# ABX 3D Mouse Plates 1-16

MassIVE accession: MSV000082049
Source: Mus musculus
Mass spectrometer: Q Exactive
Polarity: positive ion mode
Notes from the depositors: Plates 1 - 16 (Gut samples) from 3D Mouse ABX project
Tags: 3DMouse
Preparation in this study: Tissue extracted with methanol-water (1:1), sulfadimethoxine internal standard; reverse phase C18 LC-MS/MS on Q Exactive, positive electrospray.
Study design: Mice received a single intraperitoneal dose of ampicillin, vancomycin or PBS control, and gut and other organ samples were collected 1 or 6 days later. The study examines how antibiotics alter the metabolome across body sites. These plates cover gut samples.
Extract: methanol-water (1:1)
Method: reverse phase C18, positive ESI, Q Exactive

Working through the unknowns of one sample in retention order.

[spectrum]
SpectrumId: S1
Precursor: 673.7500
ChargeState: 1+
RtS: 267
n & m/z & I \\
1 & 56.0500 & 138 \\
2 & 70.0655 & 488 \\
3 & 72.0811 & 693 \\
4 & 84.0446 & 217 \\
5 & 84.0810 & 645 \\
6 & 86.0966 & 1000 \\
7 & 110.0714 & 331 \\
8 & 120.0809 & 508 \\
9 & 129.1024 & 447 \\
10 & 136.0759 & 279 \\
By mass alone: 136.0759 C8H10NO+, 129.1024 C6H13N2O+, 120.0809 C8H10N+, 110.0714 C5H8N3+, 86.0966 C5H12N+, 84.0810 C5H10N+, 84.0446 C4H6NO+, 72.0811 C4H10N+, 70.0655 C4H8N+, 56.0500 C3H6N+. Possible markers: 136.0759 (tyrosine immonium), 120.0809 (phenylalanine immonium), 110.0714 (histidine immonium).

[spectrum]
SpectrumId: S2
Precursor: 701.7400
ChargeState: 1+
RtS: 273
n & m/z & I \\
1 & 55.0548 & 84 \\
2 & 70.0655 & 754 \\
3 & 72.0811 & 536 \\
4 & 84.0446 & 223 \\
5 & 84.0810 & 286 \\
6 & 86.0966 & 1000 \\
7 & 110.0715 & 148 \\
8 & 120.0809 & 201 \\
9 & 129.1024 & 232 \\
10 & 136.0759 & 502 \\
By mass alone: 136.0759 C8H10NO+, 129.1024 C6H13N2O+, 120.0809 C8H10N+, 110.0715 C5H8N3+, 86.0966 C5H12N+, 84.0810 C5H10N+, 84.0446 C4H6NO+, 72.0811 C4H10N+, 70.0655 C4H8N+, 55.0548 C4H7+. Possible markers: 136.0759 (tyrosine immonium), 120.0809 (phenylalanine immonium), 86.0966 (leucine or isoleucine immonium). Ranked ion formulas (unconfirmed): C46H93N4+ (60% of fragment height).

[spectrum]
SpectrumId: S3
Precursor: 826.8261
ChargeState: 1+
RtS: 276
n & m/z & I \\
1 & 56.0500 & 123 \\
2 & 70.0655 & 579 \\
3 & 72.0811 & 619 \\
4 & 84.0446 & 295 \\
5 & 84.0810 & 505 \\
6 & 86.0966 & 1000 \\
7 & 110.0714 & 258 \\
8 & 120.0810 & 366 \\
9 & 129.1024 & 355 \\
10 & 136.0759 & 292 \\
By mass alone: 136.0759 C8H10NO+, 129.1024 C6H13N2O+, 120.0810 C8H10N+, 110.0714 C5H8N3+, 86.0966 C5H12N+, 84.0810 C5H10N+, 84.0446 C4H6NO+, 72.0811 C4H10N+, 70.0655 C4H8N+, 56.0500 C3H6N+. Possible markers: 136.0759 (tyrosine immonium), 120.0810 (phenylalanine immonium), 110.0714 (histidine immonium).

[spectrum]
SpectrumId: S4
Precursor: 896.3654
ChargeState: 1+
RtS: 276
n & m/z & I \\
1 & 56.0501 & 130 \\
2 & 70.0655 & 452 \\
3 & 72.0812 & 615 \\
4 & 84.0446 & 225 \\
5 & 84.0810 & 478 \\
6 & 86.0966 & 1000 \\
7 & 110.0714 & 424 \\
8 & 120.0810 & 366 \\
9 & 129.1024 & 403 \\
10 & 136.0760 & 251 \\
By mass alone: 136.0760 C8H10NO+, 129.1024 C6H13N2O+, 120.0810 C8H10N+, 110.0714 C5H8N3+, 86.0966 C5H12N+, 84.0810 C5H10N+, 84.0446 C4H6NO+, 72.0812 C4H10N+, 70.0655 C4H8N+, 56.0501 C3H6N+. Possible markers: 136.0760 (tyrosine immonium), 120.0810 (phenylalanine immonium), 110.0714 (histidine immonium).

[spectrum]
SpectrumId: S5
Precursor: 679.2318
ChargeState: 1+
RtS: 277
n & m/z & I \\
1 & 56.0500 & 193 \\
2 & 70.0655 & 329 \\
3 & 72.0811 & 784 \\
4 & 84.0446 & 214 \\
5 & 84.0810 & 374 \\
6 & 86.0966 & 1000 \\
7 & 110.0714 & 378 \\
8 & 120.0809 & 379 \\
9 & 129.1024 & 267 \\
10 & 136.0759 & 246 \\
By mass alone: 136.0759 C8H10NO+, 129.1024 C6H13N2O+, 120.0809 C8H10N+, 110.0714 C5H8N3+, 86.0966 C5H12N+, 84.0810 C5H10N+, 84.0446 C4H6NO+, 72.0811 C4H10N+, 70.0655 C4H8N+, 56.0500 C3H6N+. Possible markers: 136.0759 (tyrosine immonium), 120.0809 (phenylalanine immonium), 110.0714 (histidine immonium). Ranked ion formulas (unconfirmed): C27H43N4O12S2+ (100% of fragment height); C35H39N2O10S+ (93% of fragment height).

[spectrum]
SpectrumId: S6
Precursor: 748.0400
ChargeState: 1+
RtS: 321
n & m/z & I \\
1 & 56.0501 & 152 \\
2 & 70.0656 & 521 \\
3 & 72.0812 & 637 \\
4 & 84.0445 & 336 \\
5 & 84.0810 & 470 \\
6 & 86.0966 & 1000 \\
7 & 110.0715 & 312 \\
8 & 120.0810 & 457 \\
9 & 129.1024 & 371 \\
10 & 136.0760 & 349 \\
By mass alone: 136.0760 C8H10NO+, 129.1024 C6H13N2O+, 120.0810 C8H10N+, 110.0715 C5H8N3+, 86.0966 C5H12N+, 84.0810 C5H10N+, 84.0445 C4H6NO+, 72.0812 C4H10N+, 70.0656 C4H8N+, 56.0501 C3H6N+. Possible markers: 136.0760 (tyrosine immonium), 120.0810 (phenylalanine immonium), 110.0715 (histidine immonium).

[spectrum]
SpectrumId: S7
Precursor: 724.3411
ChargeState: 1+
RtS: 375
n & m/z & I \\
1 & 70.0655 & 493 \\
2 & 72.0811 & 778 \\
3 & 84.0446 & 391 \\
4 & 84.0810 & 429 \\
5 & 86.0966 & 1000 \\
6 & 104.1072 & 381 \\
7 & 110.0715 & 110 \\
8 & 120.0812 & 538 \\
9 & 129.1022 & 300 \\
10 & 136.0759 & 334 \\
By mass alone: 136.0759 C8H10NO+, 129.1022 C6H13N2O+, 120.0812 C8H10N+, 110.0715 C5H8N3+, 104.1072 C5H14NO+, 86.0966 C5H12N+, 84.0810 C5H10N+, 84.0446 C4H6NO+, 72.0811 C4H10N+, 70.0655 C4H8N+. Possible markers: 136.0759 (tyrosine immonium), 120.0812 (phenylalanine immonium), 104.1072 (choline). Ranked ion formulas (unconfirmed): C33H50N5O13+ (92% of fragment height).
